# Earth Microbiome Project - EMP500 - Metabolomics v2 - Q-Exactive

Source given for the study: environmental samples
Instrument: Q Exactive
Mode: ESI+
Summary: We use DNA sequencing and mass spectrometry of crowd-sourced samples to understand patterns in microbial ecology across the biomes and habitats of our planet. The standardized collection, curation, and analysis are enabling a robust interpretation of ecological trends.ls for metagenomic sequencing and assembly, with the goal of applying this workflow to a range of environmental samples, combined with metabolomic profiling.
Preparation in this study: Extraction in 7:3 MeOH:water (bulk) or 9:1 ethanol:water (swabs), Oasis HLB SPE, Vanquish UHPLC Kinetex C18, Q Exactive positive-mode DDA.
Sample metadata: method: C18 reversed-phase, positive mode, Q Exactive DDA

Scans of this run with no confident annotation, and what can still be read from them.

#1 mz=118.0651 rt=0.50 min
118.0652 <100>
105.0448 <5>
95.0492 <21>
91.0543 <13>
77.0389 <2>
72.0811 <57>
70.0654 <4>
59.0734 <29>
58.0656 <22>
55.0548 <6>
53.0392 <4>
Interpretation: Composition C8H8N+; not identified further.

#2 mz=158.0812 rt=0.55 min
158.0809 <9> [C7H12NO3+ precursor]
140.0704 <3>
116.0706 <29> [C5H10NO2+ (loss of C2H2O)]
112.1120 <10>
112.0757 <66> [C6H10NO+ (loss of CH2O2)]
98.0964 <3>
70.0654 <100> [C4H8N+ pyrrolinium (proline/pyrrolidine immonium)]
Interpretation: [M+H]+ of C7H11NO3, probably N-acetylproline, CC(=O)N1CCCC1C(=O)O. Estimated probability 0.82.
Candidates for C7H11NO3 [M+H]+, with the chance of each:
  N-acetylproline, CC(=O)N1CCCC1C(=O)O, p=0.82
  something else, p=0.18

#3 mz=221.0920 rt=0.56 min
221.0922 <21> [C11H13N2O3+ precursor]
204.0656 <4>
175.0866 <100> [C10H11N2O+ (loss of CH2O2)]
158.0601 <36> [C10H8NO+ (loss of CH5NO2)]
157.0761 <9> [C10H9N2+ (loss of CH2O2 + H2O)]
132.0443 <8> [C8H6NO+ (loss of C3H7NO2)]
130.0651 <17> [C9H8N+ (loss of C2H5NO3)]
Interpretation: [M+H]+ of C11H12N2O3; best candidate, uncertain: Oxindolylalanine, NC(CC1C(=O)Nc2ccccc21)C(=O)O. Estimated probability 0.64.
Candidates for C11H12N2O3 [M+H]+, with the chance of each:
  Oxindolylalanine, NC(CC1C(=O)Nc2ccccc21)C(=O)O, p=0.64
  O=C(O)C1CC2c3ccccc3NOC2N1, p=0.04
  2-(3-amino-2-oxo-3,4-dihydro-1H-quinolin-4-yl)acetic acid, NC1C(=O)Nc2ccccc2C1CC(=O)O, p=0.04
  O=C(O)C1CC2(O)c3ccccc3NC2N1, p=0.03
  something else, p=0.25

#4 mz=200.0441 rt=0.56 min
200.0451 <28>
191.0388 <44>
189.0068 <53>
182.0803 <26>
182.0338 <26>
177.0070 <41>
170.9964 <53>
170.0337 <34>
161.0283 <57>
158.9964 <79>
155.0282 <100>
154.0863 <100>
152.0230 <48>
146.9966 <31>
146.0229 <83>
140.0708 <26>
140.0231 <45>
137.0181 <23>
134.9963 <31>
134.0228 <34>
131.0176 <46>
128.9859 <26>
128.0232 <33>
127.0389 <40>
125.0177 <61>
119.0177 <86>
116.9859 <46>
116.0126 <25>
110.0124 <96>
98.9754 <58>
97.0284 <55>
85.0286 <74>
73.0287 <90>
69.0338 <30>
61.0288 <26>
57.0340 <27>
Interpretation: Neutral losses: H2O to 182.0338, CH2O to 170.0337, C2H4O2 to 140.0231. By mass alone: 127.0389 C6H7O3+, 97.0284 C5H5O2+, 69.0338 C4H5O+, 61.0288 C2H5O2+. No formula scored well. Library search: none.

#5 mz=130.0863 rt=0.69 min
130.0862 <37> [C6H12NO2+ precursor]
85.0285 <4> [C4H5O2+ (loss of C2H7N)]
84.0809 <96> [C5H10N+ (loss of CH2O2)]
84.0445 <100> [C4H6NO+ (loss of C2H6O)]
56.0499 <3>
Interpretation: [M+H]+ of C6H11NO2; best candidate, uncertain: Pipecolic acid, O=C(O)C1CCCCN1. Class: Carboxylic acids and derivatives. Estimated probability 0.70.
Candidates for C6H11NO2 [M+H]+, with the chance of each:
  Pipecolic acid, O=C(O)C1CCCCN1, p=0.70
  something else, p=0.30

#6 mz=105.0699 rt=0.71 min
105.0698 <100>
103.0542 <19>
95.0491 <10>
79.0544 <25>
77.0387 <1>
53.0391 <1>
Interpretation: Composition C8H9+; not identified further.

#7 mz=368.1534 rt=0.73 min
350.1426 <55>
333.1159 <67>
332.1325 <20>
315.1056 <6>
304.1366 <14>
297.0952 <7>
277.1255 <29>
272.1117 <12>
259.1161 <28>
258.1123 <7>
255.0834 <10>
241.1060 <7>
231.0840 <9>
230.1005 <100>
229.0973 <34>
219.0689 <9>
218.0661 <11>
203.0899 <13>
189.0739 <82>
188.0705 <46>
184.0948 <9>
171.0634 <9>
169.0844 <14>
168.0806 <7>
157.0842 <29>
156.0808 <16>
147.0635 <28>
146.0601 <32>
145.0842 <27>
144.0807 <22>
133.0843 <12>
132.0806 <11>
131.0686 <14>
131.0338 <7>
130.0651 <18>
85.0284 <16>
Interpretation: Best ion formula, uncertain: C17H23N2O7+. The selected precursor is its M+1 isotope peak.

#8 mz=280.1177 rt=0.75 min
280.1171 <100> [C14H18NO5+ precursor]
252.1231 <22> [C13H18NO4+ (loss of CO)]
246.0764 <5> [C13H12NO4+ (loss of CH6O)]
234.1120 <37> [C13H16NO3+ (loss of CH2O2)]
221.0912 <5>
216.1022 <3> [C13H14NO2+ (loss of CH2O2 + H2O)]
200.0700 <13> [C12H10NO2+ (loss of C2H8O3)]
175.0860 <6>
166.0855 <4> [C9H12NO2+]
160.0966 <28> [C7H14NO3+]
142.0862 <19> [C7H12NO2+]
124.0394 <2> [C6H6NO2+]
121.0283 <46> [C7H5O2+]
120.0806 <7> [C8H10N+]
114.0912 <8> [C6H12NO+]
103.9987 <2>
103.0537 <2> [C8H7+]
102.0550 <55> [C4H8NO2+]
87.0556 <3>
85.0283 <2> [C4H5O2+]
72.0810 <5> [C4H10N+]
70.0653 <5> [C4H8N+]
56.0501 <2>
Interpretation: Best ion formula, uncertain: C14H18NO5+. Class: Carboxylic acids and derivatives. This scan alone may not settle the call. Estimated probability 0.86.
Candidates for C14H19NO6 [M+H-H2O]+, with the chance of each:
  O=C(O)C(Cc1ccccc1)NCC(=O)C(O)C(O)CO, p=0.22
  O=C(O)C(Cc1ccccc1)NCC1(O)OCC(O)C1O, p=0.09
  something else, p=0.69

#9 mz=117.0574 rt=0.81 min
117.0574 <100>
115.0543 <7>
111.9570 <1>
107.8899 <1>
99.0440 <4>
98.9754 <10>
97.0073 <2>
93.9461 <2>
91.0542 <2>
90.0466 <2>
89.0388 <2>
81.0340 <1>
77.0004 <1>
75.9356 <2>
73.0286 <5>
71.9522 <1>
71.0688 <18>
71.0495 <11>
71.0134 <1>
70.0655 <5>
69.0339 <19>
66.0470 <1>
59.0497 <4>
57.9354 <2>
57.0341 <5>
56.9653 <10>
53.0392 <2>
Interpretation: Neutral losses: HCN to 90.0466. By mass alone: 89.0388 C7H5+. No formula scored well. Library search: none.

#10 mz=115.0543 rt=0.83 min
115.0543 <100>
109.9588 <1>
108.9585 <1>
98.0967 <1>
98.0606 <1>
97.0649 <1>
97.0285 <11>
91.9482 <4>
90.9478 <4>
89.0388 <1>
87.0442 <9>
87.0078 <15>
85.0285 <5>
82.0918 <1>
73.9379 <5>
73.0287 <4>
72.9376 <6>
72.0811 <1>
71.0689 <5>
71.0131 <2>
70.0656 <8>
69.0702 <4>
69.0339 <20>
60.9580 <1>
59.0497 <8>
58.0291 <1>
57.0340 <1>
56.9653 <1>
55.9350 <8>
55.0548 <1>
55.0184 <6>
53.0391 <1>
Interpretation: By mass alone: 53.0391 C4H5+. No formula scored well. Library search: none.

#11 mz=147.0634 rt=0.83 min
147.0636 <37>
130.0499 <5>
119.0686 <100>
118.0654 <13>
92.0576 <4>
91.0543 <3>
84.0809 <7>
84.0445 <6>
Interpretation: Composition C9H8NO+; not identified further. The selected precursor is its M+1 isotope peak.

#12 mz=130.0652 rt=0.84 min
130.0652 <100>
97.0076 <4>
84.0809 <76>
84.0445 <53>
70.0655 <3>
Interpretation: Composition C9H8N+; not identified further. This scan alone may not settle the call. Much of the strong signal is not assigned to this ion.

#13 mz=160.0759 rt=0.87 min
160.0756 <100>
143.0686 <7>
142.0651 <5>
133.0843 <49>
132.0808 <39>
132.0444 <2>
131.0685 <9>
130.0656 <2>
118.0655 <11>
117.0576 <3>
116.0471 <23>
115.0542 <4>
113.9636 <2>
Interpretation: Ion C10H10NO+, likely [M+H]+ of C10H9NO; structure open.

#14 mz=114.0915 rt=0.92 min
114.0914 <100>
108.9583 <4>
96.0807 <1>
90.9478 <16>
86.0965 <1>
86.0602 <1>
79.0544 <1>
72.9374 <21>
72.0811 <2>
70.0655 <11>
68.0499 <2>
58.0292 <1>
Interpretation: Composition C6H12NO+; not identified further.

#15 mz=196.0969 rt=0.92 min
196.0969 <99> [C10H14NO3+ precursor]
178.0856 <4>
154.0864 <11> [C8H12NO2+ (loss of C2H2O)]
150.0914 <5> [C9H12NO+ (loss of CH2O2)]
137.0598 <100> [C8H9O2+ (*CCc1ccc(O)c(O)c1)]
119.0493 <5> [C8H7O+ (loss of C2H7NO2)]
91.0543 <18> [C7H7+ benzyl/tropylium]
Interpretation: [M+H]+ of C10H13NO3, probably N-Acetyldopamine, CC(=O)NCCc1ccc(O)c(O)c1. Class: Phenols. Estimated probability 0.88.
Candidates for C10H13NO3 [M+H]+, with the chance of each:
  N-Acetyldopamine, CC(=O)NCCc1ccc(O)c(O)c1, p=0.88
  something else, p=0.12

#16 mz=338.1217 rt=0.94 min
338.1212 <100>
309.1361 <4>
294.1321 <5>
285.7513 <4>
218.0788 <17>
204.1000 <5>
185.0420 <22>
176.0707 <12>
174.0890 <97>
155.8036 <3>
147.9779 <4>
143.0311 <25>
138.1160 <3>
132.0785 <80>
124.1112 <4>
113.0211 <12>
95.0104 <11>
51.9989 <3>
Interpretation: Candidate ion formulas, none certain: C14H21NNaO7+, score 0.10. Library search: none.
